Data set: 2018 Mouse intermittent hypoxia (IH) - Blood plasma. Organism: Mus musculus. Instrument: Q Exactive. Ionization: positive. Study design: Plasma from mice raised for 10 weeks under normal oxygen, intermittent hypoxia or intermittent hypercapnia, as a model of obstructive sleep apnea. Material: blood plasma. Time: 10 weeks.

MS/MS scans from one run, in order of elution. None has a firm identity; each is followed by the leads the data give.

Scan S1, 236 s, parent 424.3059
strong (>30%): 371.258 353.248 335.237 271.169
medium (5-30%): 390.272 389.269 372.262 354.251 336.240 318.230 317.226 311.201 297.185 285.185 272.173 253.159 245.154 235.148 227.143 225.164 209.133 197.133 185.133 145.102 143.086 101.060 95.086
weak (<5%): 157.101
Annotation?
Tentatively 7-Ketodeoxycholic acid, CC(CCC(=O)O)C1CCC2C3C(=O)CC4CC(O)CCC4(C)C3CC(O)C12C (C24H38O5, [M+NH4]+). Likely class: Steroids and steroid derivatives.
Possible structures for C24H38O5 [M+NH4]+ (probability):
- 7-Ketodeoxycholic acid, CC(CCC(=O)O)C1CCC2C3C(=O)CC4CC(O)CCC4(C)C3CC(O)C12C (67%)
- none of these (33%)
Annotated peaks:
- 95.086 C7H11+
- 101.060 C5H9O2+
- 143.086 C11H11+
- 145.102 C11H13+
- 157.101 C12H13+
- 185.133 C14H17+
- 197.133 C15H17+
- 209.133 C16H17+
- 225.164 C17H21+
- 227.143 C16H19O+
- 311.201 C21H27O2+
- 335.237 C24H31O+ loss of H11NO4
- 353.248 C24H33O2+ loss of H9NO3
- 371.258 C24H35O3+ loss of 2 H2O + NH3
- 389.269 C24H37O4+ loss of H2O + NH3

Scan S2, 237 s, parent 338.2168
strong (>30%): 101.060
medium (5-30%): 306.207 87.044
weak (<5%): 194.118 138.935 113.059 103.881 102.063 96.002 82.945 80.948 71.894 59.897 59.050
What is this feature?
Fragments with one fitting formula: 101.060 C5H9O2+, 87.044 C4H7O2+. Ranked ion formulas (unconfirmed): C15H32NO7+ (score 0.38, explains 44%). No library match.

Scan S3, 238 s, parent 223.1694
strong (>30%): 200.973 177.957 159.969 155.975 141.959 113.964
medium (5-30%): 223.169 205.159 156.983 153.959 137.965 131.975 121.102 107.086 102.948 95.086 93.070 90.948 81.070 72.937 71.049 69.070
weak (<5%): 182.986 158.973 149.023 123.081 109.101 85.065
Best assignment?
Tentative composition C14H23O2+. Much of the strong signal is not assigned to this ion.

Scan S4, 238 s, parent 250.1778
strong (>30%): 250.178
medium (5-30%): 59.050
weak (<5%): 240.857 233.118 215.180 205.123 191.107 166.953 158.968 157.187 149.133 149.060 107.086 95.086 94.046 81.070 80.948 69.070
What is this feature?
Ion formula C13H25NNaO2+; adduct and structure open. Another ion of the same compound would help confirm this.

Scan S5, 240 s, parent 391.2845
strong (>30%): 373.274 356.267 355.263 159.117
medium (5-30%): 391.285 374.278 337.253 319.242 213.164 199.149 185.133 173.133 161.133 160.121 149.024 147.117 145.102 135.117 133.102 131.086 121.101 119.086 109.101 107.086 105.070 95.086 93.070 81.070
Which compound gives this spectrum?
[M+H-H2O]+ of C24H40O5; probably cholic acid, CC(CCC(=O)O)C1CCC2C3C(O)CC4CC(O)CCC4(C)C3CC(O)C12C or a near isomer. Likely class: Steroids and steroid derivatives.
Possible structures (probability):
- cholic acid, CC(CCC(=O)O)C1CCC2C3C(O)CC4CC(O)CCC4(C)C3CC(O)C12C as [M+H-H2O]+ (35%)
- CC(CCC(=O)O)C1CCC2C3CCC4CC(O)CCC4(C)C34OC4CC12C as [M+H]+ (4%)
- 3beta-Hydroxy-11-oxo-5beta-cholan-24-oic Acid, CC(CCC(=O)O)C1CCC2C3CCC4CC(O)CCC4(C)C3C(=O)CC12C as [M+H]+ (4%)
- CC(CCC(=O)O)C1CCC2C3C(O)CC4CC(O)CCC4(C)C3C(O)CC12C as [M+H-H2O]+ (4%)
- 3alpha,12alpha,15alpha-Trihydroxy-5beta-cholan-24-oic Acid, CC(CCC(=O)O)C1CC(O)C2C3CCC4CC(O)CCC4(C)C3CC(O)C12C as [M+H-H2O]+ (4%)
- none of these (49%)
Annotated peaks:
- 81.070 C6H9+
- 93.070 C7H9+
- 95.086 C7H11+
- 105.070 C8H9+
- 107.086 C8H11+
- 109.101 C8H13+
- 119.086 C9H11+
- 121.101 C9H13+
- 131.086 C10H11+
- 133.102 C10H13+
- 135.117 C10H15+
- 145.102 C11H13+
- 147.117 C11H15+
- 149.024 C8H5O3+
- 159.117 C12H15+
- 161.133 C12H17+
- 173.133 C13H17+
- 185.133 C14H17+
- 199.149 C15H19+
- 213.164 C16H21+
- 319.242 C24H31+ loss of H8O4
- 337.253 C24H33O+ loss of 3 H2O
- 355.263 C24H35O2+ loss of 2 H2O
- 373.274 C24H37O3+ loss of H2O
- 391.285 precursor

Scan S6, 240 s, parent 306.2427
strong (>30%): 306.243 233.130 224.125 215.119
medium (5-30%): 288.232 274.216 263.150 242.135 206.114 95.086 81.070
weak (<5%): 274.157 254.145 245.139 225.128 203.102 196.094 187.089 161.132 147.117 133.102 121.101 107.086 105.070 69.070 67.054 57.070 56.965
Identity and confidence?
Ion formula C19H32NO2+; adduct and structure open. This scan alone may not settle the call. Much of the strong signal is not assigned to this ion.

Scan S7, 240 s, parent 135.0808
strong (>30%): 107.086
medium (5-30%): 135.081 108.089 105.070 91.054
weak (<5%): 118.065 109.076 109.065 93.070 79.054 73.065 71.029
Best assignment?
C9H11O+; most likely C9H10O as [M+H]+. No structure assigned. Likely class: Benzene and substituted derivatives.
Possible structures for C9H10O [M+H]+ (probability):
- 3,4-Dimethylbenzaldehyde, Cc1ccc(C=O)cc1C (15%)
- 2,4-Dimethylbenzaldehyde, Cc1ccc(C=O)c(C)c1 (7%)
- 3,5-Dimethylbenzaldehyde, Cc1cc(C)cc(C=O)c1 (4%)
- none of these (74%)
Annotated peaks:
- 91.054 C7H7+ loss of C2H4O
- 105.070 C8H9+ loss of CH2O
- 107.086 C8H11+ loss of CO
- 135.081 precursor

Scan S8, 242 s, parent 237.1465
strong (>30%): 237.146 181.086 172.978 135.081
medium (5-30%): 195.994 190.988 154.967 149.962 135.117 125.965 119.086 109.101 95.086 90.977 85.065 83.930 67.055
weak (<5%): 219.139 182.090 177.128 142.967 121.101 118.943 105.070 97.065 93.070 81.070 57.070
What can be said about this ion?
Tentative composition C12H22NaO3+.

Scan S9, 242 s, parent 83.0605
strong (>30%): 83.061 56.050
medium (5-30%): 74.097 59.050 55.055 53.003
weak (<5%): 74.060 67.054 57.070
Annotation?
C4H7N2+; most likely C4H6N2 as [M+H]+. No structure assigned.
Possible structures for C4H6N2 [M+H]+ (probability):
- Fomepizole, Cc1cn[nH]c1 (42%)
- 4-methylimidazole, Cc1cnc[nH]1 (8%)
- none of these (50%)
Annotated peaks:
- 56.050 C3H6N+ loss of HCN
- 83.061 precursor

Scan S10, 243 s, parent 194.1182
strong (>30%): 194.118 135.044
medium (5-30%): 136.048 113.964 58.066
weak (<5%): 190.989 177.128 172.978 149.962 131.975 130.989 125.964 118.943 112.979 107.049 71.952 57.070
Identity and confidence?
C11H16NO2+; most likely C11H15NO2 as [M+H]+. No structure assigned. This scan alone may not settle the call.
Annotated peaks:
- 58.066 C3H8N+
- 107.049 C7H7O+ loss of C4H9NO
- 135.044 C8H7O2+ loss of C3H9N
- 194.118 precursor

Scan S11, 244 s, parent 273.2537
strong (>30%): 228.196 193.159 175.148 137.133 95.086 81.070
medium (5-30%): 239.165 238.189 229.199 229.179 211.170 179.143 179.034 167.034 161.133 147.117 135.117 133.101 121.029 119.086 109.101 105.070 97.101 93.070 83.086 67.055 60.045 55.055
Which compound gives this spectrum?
Possibly a dimer of the ion at 137.133. Mass differences fit C2H7N to 228.196. Fragments with one fitting formula: 109.101 C8H13+, 97.101 C7H13+, 95.086 C7H11+, 83.086 C6H11+, 81.070 C6H9+, 67.055 C5H7+, 60.045 C2H6NO+, 55.055 C4H7+. Ranked ion formulas (unconfirmed): C15H33N2O2+ (score 0.20, explains 68%). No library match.

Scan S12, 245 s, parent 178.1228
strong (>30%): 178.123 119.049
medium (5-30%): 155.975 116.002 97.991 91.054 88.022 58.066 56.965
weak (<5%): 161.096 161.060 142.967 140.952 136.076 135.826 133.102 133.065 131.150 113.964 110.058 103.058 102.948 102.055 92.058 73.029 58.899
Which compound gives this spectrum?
Tentative composition C11H16NO+.

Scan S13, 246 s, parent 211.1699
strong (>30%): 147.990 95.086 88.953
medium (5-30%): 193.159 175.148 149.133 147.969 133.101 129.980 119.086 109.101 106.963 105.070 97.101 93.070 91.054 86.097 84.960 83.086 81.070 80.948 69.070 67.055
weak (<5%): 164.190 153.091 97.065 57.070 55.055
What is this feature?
Ion formula C13H23O2+; adduct and structure open. Much of the strong signal is not assigned to this ion.

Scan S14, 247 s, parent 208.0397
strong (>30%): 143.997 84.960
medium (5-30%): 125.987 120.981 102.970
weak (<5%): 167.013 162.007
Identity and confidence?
Likely calcium adduct ion: CaC7H10N3O2+.

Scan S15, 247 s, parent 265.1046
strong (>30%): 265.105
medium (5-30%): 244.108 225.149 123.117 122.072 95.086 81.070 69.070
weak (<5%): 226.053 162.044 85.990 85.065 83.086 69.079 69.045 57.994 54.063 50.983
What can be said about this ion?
Tentative composition C12H18NaO5+. This scan alone may not settle the call.
